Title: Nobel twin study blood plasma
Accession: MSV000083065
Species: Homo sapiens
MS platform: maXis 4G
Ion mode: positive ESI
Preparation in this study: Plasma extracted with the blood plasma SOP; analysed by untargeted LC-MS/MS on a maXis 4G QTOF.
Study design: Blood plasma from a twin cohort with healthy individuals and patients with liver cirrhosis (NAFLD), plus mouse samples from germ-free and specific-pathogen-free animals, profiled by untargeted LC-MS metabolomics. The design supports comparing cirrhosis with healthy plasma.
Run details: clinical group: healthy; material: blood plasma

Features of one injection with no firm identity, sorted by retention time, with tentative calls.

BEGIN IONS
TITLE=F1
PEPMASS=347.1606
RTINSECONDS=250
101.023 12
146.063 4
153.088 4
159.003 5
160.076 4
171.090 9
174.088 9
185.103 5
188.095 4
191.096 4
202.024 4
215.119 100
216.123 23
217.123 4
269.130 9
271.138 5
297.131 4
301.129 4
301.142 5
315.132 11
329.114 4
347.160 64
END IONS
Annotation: Best ion formula, uncertain: C18H23N2O5+. Estimated probability 0.59.
Peak formulas, by exact mass: 101.023 C4H5O3+; 159.003 C4H3N2O5+; 160.076 C10H10NO+; 215.119 C13H15N2O+; 347.160 precursor

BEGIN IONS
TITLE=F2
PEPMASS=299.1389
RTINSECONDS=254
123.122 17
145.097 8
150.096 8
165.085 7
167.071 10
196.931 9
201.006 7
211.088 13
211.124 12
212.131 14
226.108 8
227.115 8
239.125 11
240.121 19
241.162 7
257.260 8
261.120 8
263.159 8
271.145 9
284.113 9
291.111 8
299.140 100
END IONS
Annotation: Ion formula C17H19N2O3+; adduct and structure open. A better scan would help confirm this.

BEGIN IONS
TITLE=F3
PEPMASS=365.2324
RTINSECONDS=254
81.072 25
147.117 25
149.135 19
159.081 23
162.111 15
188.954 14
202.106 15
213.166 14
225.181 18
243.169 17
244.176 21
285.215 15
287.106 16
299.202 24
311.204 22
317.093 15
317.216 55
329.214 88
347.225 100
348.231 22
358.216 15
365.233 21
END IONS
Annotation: Ion formula C21H33O5+; adduct and structure open.

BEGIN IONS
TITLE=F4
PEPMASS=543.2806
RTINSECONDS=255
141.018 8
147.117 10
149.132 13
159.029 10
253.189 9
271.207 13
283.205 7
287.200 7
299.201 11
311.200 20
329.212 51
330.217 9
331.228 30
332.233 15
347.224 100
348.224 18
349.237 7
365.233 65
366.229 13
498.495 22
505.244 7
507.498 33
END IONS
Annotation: Ion formula C27H43O11+; adduct and structure open.

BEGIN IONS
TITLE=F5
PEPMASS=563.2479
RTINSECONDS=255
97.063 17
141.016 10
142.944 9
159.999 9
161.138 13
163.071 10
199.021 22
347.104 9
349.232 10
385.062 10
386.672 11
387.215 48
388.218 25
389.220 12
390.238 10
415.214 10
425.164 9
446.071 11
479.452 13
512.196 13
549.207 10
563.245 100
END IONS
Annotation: Best ion formula, uncertain: C27H40NaO11+. A better scan would help confirm this.

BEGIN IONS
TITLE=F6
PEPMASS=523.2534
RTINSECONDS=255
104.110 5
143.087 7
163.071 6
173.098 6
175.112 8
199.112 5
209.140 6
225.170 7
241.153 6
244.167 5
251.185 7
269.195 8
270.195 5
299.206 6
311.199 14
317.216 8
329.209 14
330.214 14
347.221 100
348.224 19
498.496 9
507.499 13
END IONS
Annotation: Best ion formula, uncertain: C27H39O10+. A better scan would help confirm this. Estimated probability 0.88.
Peak formulas, by exact mass: 143.087 C11H11+; 175.112 C12H15O+; 199.112 C14H15O+; 251.185 C12H27O5+; 347.221 C21H31O4+

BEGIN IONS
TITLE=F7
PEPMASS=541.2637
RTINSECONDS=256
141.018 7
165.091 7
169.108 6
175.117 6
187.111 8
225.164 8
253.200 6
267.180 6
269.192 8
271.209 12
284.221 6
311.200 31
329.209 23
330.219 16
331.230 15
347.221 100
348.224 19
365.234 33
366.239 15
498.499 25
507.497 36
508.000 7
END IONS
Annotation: C27H41O11+; most likely C27H40O11 as [M+H]+. No structure assigned. A better scan would help confirm this. Estimated probability 0.72.
Peak formulas, by exact mass: 141.018 C6H5O4+; 165.091 C10H13O2+; 225.164 C17H21+; 267.180 C12H27O6+; 311.200 C21H27O2+; 330.219 C21H30O3+•; 347.221 C21H31O4+
Possible structures for C27H40O11 [M+H]+ (probability): CC12CCC(OC3OC(C(=O)O)C(O)C(O)C3O)CC1CCC1C2C(=O)CC2(C)C1CCC2(O)C(=O)CO (0.28); CC12CCC(O)CC1CCC1C2C(=O)CC2(C)C1CCC2(O)C(=O)COC1OC(C(=O)O)C(O)C(O)C1O (0.03); something else (0.69)

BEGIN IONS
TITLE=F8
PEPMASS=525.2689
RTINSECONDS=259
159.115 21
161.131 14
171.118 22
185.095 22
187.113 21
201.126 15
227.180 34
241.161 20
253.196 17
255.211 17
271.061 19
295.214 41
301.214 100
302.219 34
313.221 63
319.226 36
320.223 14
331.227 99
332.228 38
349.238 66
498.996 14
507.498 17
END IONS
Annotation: Best ion formula, uncertain: C27H41O10+. A better scan would help confirm this.

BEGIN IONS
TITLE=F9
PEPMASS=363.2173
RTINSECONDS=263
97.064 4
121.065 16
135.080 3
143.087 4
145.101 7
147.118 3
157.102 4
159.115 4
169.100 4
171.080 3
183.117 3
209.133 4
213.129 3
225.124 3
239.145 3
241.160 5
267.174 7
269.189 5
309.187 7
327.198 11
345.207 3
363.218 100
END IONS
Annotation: [M+H]+ of C21H30O5, probably Hydrocortisone, CC12CCC(=O)C=C1CCC1C2C(O)CC2(C)C1CCC2(O)C(=O)CO.

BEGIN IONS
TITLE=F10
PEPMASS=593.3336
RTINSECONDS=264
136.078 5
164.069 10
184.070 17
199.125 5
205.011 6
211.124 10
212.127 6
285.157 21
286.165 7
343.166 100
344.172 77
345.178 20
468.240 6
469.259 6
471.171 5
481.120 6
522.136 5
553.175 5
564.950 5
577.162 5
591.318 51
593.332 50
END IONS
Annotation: Best ion formula, uncertain: C33H45N4O6+. Class: Tetrapyrroles and derivatives. Estimated probability 0.68.
Peak formulas, by exact mass: 285.157 C14H23NO5+•; 286.165 C14H24NO5+; 343.166 C19H23N2O4+; 344.172 C19H24N2O4+•; 468.240 C27H34NO6+; 469.259 C28H37O6+; 593.332 precursor
Possible structures for C33H44N4O6 [M+H]+ (probability): Urobilinogen, CCC1=C(C)C(Cc2[nH]c(Cc3[nH]c(CC4NC(=O)C(C)=C4CC)c(C)c3CCC(=O)O)c(CCC(=O)O)c2C)NC1=O (0.43); something else (0.57)

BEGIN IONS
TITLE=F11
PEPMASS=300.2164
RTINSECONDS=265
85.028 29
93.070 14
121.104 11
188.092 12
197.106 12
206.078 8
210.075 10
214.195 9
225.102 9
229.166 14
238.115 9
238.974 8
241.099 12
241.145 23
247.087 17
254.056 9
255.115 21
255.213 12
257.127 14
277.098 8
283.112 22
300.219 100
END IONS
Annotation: Best ion formula, uncertain: C16H30NO4+. A better scan would help confirm this.

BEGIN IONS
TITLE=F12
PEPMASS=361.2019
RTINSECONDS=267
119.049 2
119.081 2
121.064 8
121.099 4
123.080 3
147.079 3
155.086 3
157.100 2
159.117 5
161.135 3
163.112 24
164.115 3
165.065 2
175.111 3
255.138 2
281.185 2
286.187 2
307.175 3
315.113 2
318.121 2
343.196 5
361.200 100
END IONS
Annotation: [M+H]+ of C21H28O5; best candidate, uncertain: Aldosterone, CC12CCC(=O)C=C1CCC1C2C(O)CC2(C=O)C(C(=O)CO)CCC12. Estimated probability 0.58.
Peak formulas, by exact mass: 119.049 C8H7O+; 121.064 C8H9O+; 155.086 C12H11+; 159.117 C12H15+; 163.112 C11H15O+; 255.138 C17H19O2+; 361.200 precursor
Possible structures for C21H28O5 [M+H]+ (probability): Aldosterone, CC12CCC(=O)C=C1CCC1C2C(O)CC2(C=O)C(C(=O)CO)CCC12 (0.58); CC12CCC(=O)CC1=CCC1C2C(O)CC2(C=O)C(C(=O)CO)CCC12 (0.11); CC12CCC(=O)C=C1CCC1C2C2CC34C(O2)OC(O)(CO)C3CCC14 (0.05); something else (0.26)

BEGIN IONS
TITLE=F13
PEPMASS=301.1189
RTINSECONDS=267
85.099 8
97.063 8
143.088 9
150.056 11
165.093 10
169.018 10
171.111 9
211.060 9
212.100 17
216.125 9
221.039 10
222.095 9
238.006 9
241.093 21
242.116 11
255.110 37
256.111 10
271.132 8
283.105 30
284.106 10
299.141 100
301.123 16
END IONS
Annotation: Best ion formula, uncertain: C16H17N2O4+.

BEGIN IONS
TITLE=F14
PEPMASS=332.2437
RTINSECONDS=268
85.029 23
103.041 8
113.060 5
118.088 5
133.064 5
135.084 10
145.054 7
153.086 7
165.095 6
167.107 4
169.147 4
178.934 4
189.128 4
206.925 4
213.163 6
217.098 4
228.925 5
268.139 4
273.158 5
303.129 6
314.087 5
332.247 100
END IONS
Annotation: By mass alone: 113.060 C6H9O2+, 85.029 C4H5O2+.

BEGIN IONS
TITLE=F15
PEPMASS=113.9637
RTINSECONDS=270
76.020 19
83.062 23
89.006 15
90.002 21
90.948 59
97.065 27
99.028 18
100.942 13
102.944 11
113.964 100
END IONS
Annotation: Likely iron adduct ion: FeC2H4NO+. A better scan would help confirm this. Estimated probability 0.94.

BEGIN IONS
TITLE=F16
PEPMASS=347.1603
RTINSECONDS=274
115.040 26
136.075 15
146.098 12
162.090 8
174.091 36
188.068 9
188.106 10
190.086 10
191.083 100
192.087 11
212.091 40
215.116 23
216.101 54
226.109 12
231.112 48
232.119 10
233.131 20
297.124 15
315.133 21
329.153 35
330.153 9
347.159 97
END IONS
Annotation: Best ion formula, uncertain: C18H23N2O5+. Estimated probability 0.75.
Peak formulas, by exact mass: 136.075 C8H10NO+; 146.098 C10H12N+; 174.091 C11H12NO+; 190.086 C11H12NO2+; 191.083 C10H11N2O2+; 212.091 C10H14NO4+; 226.109 C11H16NO4+; 232.119 C10H18NO5+; 297.124 C17H17N2O3+; 315.133 C17H19N2O4+; 347.159 precursor

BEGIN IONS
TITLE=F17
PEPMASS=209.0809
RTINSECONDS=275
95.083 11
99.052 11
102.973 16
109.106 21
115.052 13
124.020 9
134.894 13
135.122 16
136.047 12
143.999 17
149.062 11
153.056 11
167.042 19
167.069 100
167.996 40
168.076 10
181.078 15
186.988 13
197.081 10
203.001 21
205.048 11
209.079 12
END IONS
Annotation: Best ion formula, uncertain: C11H13O4+. A better scan would help confirm this. Much of the strong signal is not assigned to this ion.

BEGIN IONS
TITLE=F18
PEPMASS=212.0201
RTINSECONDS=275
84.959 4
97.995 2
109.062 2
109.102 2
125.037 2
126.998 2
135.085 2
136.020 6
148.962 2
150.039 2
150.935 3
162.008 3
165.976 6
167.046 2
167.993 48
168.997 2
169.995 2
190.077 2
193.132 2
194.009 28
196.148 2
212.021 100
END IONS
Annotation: [M+H]+ of C9H9NOS2; best candidate, uncertain: 2-(1,3-benzothiazol-2-ylsulfanyl)ethanol, OCCSc1nc2ccccc2s1. Class: Benzothiazoles. A better scan would help confirm this. Estimated probability 0.68.
Peak formulas, by exact mass: 167.993 C7H6NS2+; 194.009 C9H8NS2+; 212.021 precursor
Possible structures for C9H9NOS2 [M+H]+ (probability): 2-(1,3-benzothiazol-2-ylsulfanyl)ethanol, OCCSc1nc2ccccc2s1 (0.68); 1-(1,3-benzothiazol-2-ylsulfanyl)ethanol, CC(O)Sc1nc2ccccc2s1 (0.03); 2-(2,1-benzothiazol-3-ylsulfanyl)ethanol, OCCSc1snc2ccccc12 (0.03); something else (0.26)

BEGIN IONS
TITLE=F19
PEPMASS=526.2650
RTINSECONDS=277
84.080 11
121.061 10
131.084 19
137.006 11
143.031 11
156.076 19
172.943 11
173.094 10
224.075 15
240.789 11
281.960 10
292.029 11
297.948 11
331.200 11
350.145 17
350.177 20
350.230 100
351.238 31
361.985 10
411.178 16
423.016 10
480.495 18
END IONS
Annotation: Best ion formula, uncertain: C26H40NO10+.

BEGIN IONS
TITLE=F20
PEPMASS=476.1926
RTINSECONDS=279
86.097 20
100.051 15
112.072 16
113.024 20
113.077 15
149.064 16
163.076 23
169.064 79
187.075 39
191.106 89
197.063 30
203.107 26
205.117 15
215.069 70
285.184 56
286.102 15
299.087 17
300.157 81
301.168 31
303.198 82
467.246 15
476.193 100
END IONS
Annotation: Best ion formula, uncertain: C24H30NO9+. A better scan would help confirm this.

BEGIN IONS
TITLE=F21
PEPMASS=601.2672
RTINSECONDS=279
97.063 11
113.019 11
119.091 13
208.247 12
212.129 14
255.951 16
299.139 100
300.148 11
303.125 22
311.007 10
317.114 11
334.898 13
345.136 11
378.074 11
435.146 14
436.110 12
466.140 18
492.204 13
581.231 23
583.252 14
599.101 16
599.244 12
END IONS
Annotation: Best ion formula, uncertain: C33H37N4O7+. Class: Tetrapyrroles and derivatives. Estimated probability 0.61.
Peak formulas, by exact mass: 212.129 C11H18NO3+; 299.139 C17H19N2O3+; 300.148 C17H20N2O3+•; 303.125 C18H15N4O+; 317.114 C16H17N2O5+; 378.074 C21H14O7+•; 435.146 C25H23O7+; 466.140 C29H22O6+•; 492.204 C31H28N2O4+•

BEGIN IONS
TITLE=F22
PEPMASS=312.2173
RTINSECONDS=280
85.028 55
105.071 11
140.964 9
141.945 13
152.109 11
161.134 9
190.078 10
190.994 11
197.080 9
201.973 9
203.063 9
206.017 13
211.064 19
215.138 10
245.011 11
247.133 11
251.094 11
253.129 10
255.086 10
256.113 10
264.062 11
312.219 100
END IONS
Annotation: By mass alone: 85.028 C4H5O2+.
